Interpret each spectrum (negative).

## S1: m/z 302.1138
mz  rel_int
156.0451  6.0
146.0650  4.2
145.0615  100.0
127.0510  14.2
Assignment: Tentatively NC(=O)CCC(NC(=O)Cc1cc2ccccc2[nH]1)C(=O)O (C15H17N3O4, [M-H]-). Likely class: Carboxylic acids and derivatives. It comes off at 5.7 min. CE 35.
Chance of each structure for C15H17N3O4 [M-H]-: 0.52 NC(=O)CCC(NC(=O)Cc1cc2ccccc2[nH]1)C(=O)O | 0.14 indol-3-ylacetylglutamine, NC(=O)CCC(NC(=O)Cc1c[nH]c2ccccc12)C(=O)O | 0.34 not listed
Peak formulas, by exact mass: 156.0451 C10H6NO- | 145.0615 C5H9N2O3- | 127.0510 C5H7N2O2-

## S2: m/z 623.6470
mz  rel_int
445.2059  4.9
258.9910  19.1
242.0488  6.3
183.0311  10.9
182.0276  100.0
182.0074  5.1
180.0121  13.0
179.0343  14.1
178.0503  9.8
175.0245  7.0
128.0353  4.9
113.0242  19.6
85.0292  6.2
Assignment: Small ions: 113.0242 C5H5O3-, 85.0292 C4H5O2-. Commonly read as 113.0242 (hexuronic acid or hexose fragment), though other structures fit. It comes off at 5.0 min. CE 35.

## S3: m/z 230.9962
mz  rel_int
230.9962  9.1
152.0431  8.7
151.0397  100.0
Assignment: Ion C8H7O6S-, likely [M-H]- of C8H8O6S; structure open. It comes off at 5.2 min. CE 35.
Peak formulas, by exact mass: 230.9962 C8H7O6S- precursor | 151.0397 C8H7O3- (loss of SO3)

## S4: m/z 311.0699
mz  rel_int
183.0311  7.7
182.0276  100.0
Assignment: Tentatively Acetaminophen mercapturate, CC(=O)Nc1ccc(O)c(SCC(NC(C)=O)C(=O)O)c1 (C13H16N2O5S, [M-H]-). Likely class: Carboxylic acids and derivatives. It comes off at 4.9 min. CE 35.
Chance of each structure for C13H16N2O5S [M-H]-: 0.54 Acetaminophen mercapturate, CC(=O)Nc1ccc(O)c(SCC(NC(C)=O)C(=O)O)c1 | 0.46 not listed
Peak formulas, by exact mass: 182.0276 C8H8NO2S-

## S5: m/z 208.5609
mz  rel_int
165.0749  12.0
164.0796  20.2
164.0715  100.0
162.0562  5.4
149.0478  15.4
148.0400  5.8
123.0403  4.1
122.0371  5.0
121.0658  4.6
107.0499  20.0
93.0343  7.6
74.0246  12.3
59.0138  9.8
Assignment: No annotation. It comes off at 5.9 min. CE 35.

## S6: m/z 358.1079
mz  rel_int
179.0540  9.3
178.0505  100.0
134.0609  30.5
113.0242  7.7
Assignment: Ranked ion formulas (unconfirmed): C22H16NO4-, score 0.62. Top candidate: [M-H]- of C22H17NO4. Under C22H16NO4-: fragment formulas: 178.0505 C9H8NO3-, 134.0609 C8H8NO-, 113.0242 C5H5O3-. It comes off at 5.1 min. CE 35.

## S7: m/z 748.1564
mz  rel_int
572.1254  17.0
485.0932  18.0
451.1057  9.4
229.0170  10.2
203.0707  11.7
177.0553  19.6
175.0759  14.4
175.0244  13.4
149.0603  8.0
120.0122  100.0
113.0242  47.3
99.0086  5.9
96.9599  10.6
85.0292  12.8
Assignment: Ranked ion formulas (unconfirmed): C30H38NO17S2-, score 0.12. Mass differences fit C6H8O6 to 572.1254. Small ions: 113.0242 C5H5O3-, 99.0086 C4H3O3-, 85.0292 C4H5O2-. Commonly read as 113.0242 (hexuronic acid or hexose fragment), though other structures fit. It comes off at 4.8 min. CE 35.

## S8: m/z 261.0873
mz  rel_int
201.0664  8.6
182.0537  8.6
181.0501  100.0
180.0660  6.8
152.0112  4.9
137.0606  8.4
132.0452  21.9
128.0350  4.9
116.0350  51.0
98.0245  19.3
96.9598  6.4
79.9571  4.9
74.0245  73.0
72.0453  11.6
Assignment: [M-H]- of C13H14N2O4; a weak lead is 2-acetamido-3-(5-hydroxy-1H-indol-3-yl)propanoic acid, CC(=O)NC(Cc1c[nH]c2ccc(O)cc12)C(=O)O or something close to it. It comes off at 5.3 min. CE 35.
Chance of each structure for C13H14N2O4 [M-H]-: 0.29 2-acetamido-3-(5-hydroxy-1H-indol-3-yl)propanoic acid, CC(=O)NC(Cc1c[nH]c2ccc(O)cc12)C(=O)O | 0.08 CC(=O)NC(Cc1c[nH]c2cc(O)ccc12)C(=O)O | 0.04 2-acetamido-3-(2-oxo-1,3-dihydroindol-3-yl)propanoic acid, CC(=O)NC(CC1C(=O)Nc2ccccc21)C(=O)O | 0.59 not listed
Peak formulas, by exact mass: 201.0664 C11H9N2O2- (loss of C2H4O2) | 181.0501 C9H9O4- (loss of C4H4N2) | 180.0660 C9H10NO3- (loss of C4H3NO) | 137.0606 C8H9O2- | 132.0452 C8H6NO- | 128.0350 C5H6NO3- | 116.0350 C4H6NO3- | 98.0245 C4H4NO2- | 74.0245 C2H4NO2- | 72.0453 C3H6NO-

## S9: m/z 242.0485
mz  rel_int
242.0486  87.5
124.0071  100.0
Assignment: [M-H]- of C10H13NO4S, probably phenylacetyltaurine, O=C(Cc1ccccc1)NCCS(=O)(=O)O. Likely class: Benzene and substituted derivatives. It comes off at 5.0 min. CE 35.
Chance of each structure for C10H13NO4S [M-H]-: 0.73 phenylacetyltaurine, O=C(Cc1ccccc1)NCCS(=O)(=O)O | 0.27 not listed
Peak formulas, by exact mass: 242.0486 C10H12NO4S- precursor | 124.0071 C2H6NO3S- taurine

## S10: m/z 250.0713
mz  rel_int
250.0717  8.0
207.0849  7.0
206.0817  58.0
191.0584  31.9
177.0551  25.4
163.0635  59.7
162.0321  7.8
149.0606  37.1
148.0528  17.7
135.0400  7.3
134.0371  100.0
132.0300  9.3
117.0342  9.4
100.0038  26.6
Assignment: Tentatively N-feruloylglycine, COc1cc(C=CC(=O)NCC(=O)O)ccc1O (C12H13NO5, [M-H]-). Likely class: Carboxylic acids and derivatives. It comes off at 5.6 min. CE 35.
Chance of each structure for C12H13NO5 [M-H]-: 0.53 N-feruloylglycine, COc1cc(C=CC(=O)NCC(=O)O)ccc1O | 0.47 not listed
Peak formulas, by exact mass: 250.0717 C12H12NO5- precursor | 206.0817 C11H12NO3- (loss of CO2) | 191.0584 C10H9NO3-• | 177.0551 C10H9O3- (loss of C2H3NO2) | 163.0635 C9H9NO2-• | 149.0606 C9H9O2- | 148.0528 C9H8O2-• | 134.0371 C8H6O2-• | 132.0300 C4H6NO4- | 117.0342 C8H5O- | 100.0038 C3H2NO3-

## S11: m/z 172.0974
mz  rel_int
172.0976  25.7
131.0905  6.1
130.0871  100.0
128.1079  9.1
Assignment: [M-H]- of C8H15NO3; a weak lead is N-acetyl-l-leucine, CC(=O)NC(CC(C)C)C(=O)O or something close to it. Likely class: Carboxylic acids and derivatives. It comes off at 5.7 min. CE 35.
Chance of each structure for C8H15NO3 [M-H]-: 0.52 N-acetyl-l-leucine, CC(=O)NC(CC(C)C)C(=O)O | 0.19 N-Acetyl-allo-isoleucine, CCC(C)C(NC(C)=O)C(=O)O | 0.29 not listed
Peak formulas, by exact mass: 172.0976 C8H14NO3- precursor | 130.0871 C6H12NO2- (loss of C2H2O) | 128.1079 C7H14NO- (loss of CO2)

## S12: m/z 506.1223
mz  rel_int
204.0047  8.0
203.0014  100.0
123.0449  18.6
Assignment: Ranked ion formulas (unconfirmed): C22H24N3O9S-, score 0.74. Top candidate: [M-H]- of C22H25N3O9S. Under C22H24N3O9S-: fragment formulas: 203.0014 C7H7O5S-, 123.0449 C7H7O2-. It comes off at 5.8 min. CE 35.

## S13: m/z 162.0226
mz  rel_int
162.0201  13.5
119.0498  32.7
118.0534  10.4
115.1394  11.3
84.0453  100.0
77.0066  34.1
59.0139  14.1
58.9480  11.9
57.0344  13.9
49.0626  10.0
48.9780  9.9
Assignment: [M-H]- of C5H9NO3S, probably N-acetyl-l-cysteine, CC(=O)NC(CS)C(=O)O. It comes off at 4.7 min. CE 35.
Chance of each structure for C5H9NO3S [M-H]-: 0.83 N-acetyl-l-cysteine, CC(=O)NC(CS)C(=O)O | 0.17 not listed
Peak formulas, by exact mass: 84.0453 C4H6NO- (loss of CH2O2S) | 77.0066 C2H5OS- (loss of C3H3NO2) | 59.0139 C2H3O2- acetate or sugar cross-ring ion | 57.0344 C3H5O-

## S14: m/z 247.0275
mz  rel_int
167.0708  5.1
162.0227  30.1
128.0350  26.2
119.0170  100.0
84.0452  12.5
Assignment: Ion C9H11O6S-, likely [M-H]- of C9H12O6S; structure open. It comes off at 4.8 min. CE 35.
Peak formulas, by exact mass: 167.0708 C9H11O3- (loss of SO3) | 119.0170 C4H7O2S-

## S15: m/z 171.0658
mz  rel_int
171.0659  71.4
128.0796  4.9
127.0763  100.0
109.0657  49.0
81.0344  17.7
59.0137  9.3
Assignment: Ion C8H11O4-, likely [M-H]- of C8H12O4; structure open. A better scan would help confirm this. It comes off at 5.6 min. CE 35.
Peak formulas, by exact mass: 171.0659 C8H11O4- precursor | 127.0763 C7H11O2- (loss of CO2) | 109.0657 C7H9O- (loss of CH2O3) | 81.0344 C5H5O- (loss of C3H6O3) | 59.0137 C2H3O2-

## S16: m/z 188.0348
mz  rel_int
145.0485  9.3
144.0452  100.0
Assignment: Ion C10H6NO3-, likely [M-H]- of C10H7NO3; structure open. It comes off at 4.9 min. CE 35.
Chance of each structure for C10H7NO3 [M-H]-: 0.36 Kynurenic acid, O=C(O)c1cc(=O)c2ccccc2[nH]1 | 0.04 4-oxo-1H-quinoline-3-carboxylic acid, O=C(O)c1cnc2ccccc2c1O | 0.60 not listed
Peak formulas, by exact mass: 144.0452 C9H6NO- (loss of CO2)

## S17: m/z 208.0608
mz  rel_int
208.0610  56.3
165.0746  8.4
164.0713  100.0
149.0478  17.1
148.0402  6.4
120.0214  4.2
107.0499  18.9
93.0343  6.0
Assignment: Tentatively COc1ccc(C(=O)NCC(=O)O)cc1 (C10H11NO4, [M-H]-). Likely class: Carboxylic acids and derivatives. It comes off at 5.8 min. CE 35.
Chance of each structure for C10H11NO4 [M-H]-: 0.59 COc1ccc(C(=O)NCC(=O)O)cc1 | 0.06 COc1cccc(C(=O)NCC(=O)O)c1 | 0.35 not listed
Peak formulas, by exact mass: 208.0610 C10H10NO4- precursor | 164.0713 C9H10NO2- (loss of CO2) | 149.0478 C8H7NO2-• | 148.0402 C8H6NO2- (loss of C2H4O2) | 107.0499 C7H7O- | 93.0343 C6H5O-

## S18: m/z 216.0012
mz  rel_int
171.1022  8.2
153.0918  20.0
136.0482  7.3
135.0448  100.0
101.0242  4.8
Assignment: Not annotated. It comes off at 5.5 min. CE 35.

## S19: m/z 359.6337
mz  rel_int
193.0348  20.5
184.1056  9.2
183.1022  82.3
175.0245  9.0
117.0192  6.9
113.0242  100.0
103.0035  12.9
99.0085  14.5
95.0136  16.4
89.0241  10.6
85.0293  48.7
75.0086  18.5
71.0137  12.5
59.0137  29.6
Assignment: Small ions: 117.0192 C4H5O4-, 113.0242 C5H5O3-, 103.0035 C3H3O4-, 99.0085 C4H3O3-, 95.0136 C5H3O2-, 89.0241 C3H5O3-, 85.0293 C4H5O2-, 75.0086 C2H3O3-, 71.0137 C3H3O2-, 59.0137 C2H3O2-. Commonly read as 113.0242 (hexuronic acid or hexose fragment), though other structures fit. It comes off at 5.6 min. CE 35.

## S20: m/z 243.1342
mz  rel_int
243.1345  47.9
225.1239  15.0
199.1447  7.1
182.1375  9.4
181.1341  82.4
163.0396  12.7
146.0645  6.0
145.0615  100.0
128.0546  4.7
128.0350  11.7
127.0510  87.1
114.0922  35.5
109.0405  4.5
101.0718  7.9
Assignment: [M-H]- of C11H20N2O4; a weak lead is isocaproylglutamine, CC(C)CCC(=O)NC(CCC(N)=O)C(=O)O or something close to it. Likely class: Carboxylic acids and derivatives. It comes off at 5.8 min. CE 35.
Chance of each structure for C11H20N2O4 [M-H]-: 0.30 hexanoylglutamine, CCCCCC(=O)NC(CCC(N)=O)C(=O)O | 0.27 isocaproylglutamine, CC(C)CCC(=O)NC(CCC(N)=O)C(=O)O | 0.43 not listed
Peak formulas, by exact mass: 243.1345 C11H19N2O4- precursor | 225.1239 C11H17N2O3- (loss of H2O) | 199.1447 C10H19N2O2- (loss of CO2) | 181.1341 C10H17N2O- (loss of CH2O3) | 145.0615 C5H9N2O3- (loss of C6H10O) | 128.0350 C5H6NO3- | 127.0510 C5H7N2O2- | 114.0922 C6H12NO- | 109.0405 C5H5N2O- | 101.0718 C4H9N2O-

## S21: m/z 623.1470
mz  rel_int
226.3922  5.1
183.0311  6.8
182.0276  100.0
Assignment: Tentatively Acetaminophen mercapturate, CC(=O)Nc1ccc(O)c(SCC(NC(C)=O)C(=O)O)c1 (C13H16N2O5S, [2M-H]-). Likely class: Carboxylic acids and derivatives. Another ion of the same compound would help confirm this. It comes off at 4.9 min. CE 35.
Peak formulas, by exact mass: 182.0276 C8H8NO2S-

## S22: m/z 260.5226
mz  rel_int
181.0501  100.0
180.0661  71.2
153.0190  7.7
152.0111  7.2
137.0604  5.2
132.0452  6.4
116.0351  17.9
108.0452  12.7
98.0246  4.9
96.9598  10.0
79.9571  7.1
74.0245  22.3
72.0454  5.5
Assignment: No annotation. It comes off at 5.4 min. CE 35.

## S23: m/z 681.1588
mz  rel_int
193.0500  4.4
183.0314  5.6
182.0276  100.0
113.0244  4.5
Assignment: Ranked ion formulas (unconfirmed): C39H26FN4O5S-, score 0.15. It comes off at 4.9 min. CE 35.

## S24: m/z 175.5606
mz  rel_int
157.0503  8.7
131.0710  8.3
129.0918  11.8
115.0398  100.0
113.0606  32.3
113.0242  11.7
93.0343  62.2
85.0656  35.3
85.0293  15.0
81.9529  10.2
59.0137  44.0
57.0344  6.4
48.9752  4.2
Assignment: Unknown. It comes off at 4.9 min. CE 35.

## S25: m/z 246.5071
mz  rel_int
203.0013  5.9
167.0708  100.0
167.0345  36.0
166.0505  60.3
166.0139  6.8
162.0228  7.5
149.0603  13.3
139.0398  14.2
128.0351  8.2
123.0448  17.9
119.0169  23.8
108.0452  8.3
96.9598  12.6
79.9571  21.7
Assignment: Unassigned. It comes off at 4.7 min. CE 35.

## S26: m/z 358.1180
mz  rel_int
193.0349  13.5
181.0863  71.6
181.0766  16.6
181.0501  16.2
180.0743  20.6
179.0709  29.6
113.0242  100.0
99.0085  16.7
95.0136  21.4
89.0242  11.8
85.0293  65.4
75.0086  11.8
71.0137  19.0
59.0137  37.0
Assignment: Small ions: 113.0242 C5H5O3-, 99.0085 C4H3O3-, 95.0136 C5H3O2-, 89.0242 C3H5O3-, 85.0293 C4H5O2-, 75.0086 C2H3O3-, 71.0137 C3H3O2-, 59.0137 C2H3O2-. Commonly read as 113.0242 (hexuronic acid or hexose fragment), though other structures fit. It comes off at 5.5 min. CE 35.

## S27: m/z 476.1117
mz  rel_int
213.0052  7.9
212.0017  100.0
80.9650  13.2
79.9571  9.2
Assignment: Ranked ion formulas (unconfirmed): C21H22N3O8S-, score 0.76. Top candidate: [M-H]- of C21H23N3O8S. Under C21H22N3O8S-: fragment formulas: 212.0017 C8H6NO4S-, 80.9650 HO3S-. It comes off at 5.2 min. CE 35.

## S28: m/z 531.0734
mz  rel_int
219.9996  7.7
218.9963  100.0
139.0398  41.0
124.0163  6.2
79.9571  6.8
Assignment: Ranked ion formulas (unconfirmed): C20H23N2O11S2-, score 0.26. Small ions: 139.0398 C7H7O3-. It comes off at 4.9 min. CE 35.

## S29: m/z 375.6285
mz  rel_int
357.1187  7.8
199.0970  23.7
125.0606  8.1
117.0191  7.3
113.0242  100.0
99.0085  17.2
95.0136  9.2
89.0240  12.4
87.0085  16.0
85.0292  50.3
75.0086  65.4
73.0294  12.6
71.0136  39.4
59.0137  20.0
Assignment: Small ions: 125.0606 C7H9O2-, 117.0191 C4H5O4-, 113.0242 C5H5O3-, 99.0085 C4H3O3-, 95.0136 C5H3O2-, 89.0240 C3H5O3-, 87.0085 C3H3O3-, 85.0292 C4H5O2-, 75.0086 C2H3O3-, 73.0294 C3H5O2-, 71.0136 C3H3O2-, 59.0137 C2H3O2-. Commonly read as 113.0242 (hexuronic acid or hexose fragment), though other structures fit. It comes off at 5.0 min. CE 35.

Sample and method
MS platform: Thermo Orbitrap Exploris 480
Preparation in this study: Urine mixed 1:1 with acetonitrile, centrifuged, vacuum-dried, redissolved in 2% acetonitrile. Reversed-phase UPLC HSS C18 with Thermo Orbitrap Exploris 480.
Run type: pooled QC
This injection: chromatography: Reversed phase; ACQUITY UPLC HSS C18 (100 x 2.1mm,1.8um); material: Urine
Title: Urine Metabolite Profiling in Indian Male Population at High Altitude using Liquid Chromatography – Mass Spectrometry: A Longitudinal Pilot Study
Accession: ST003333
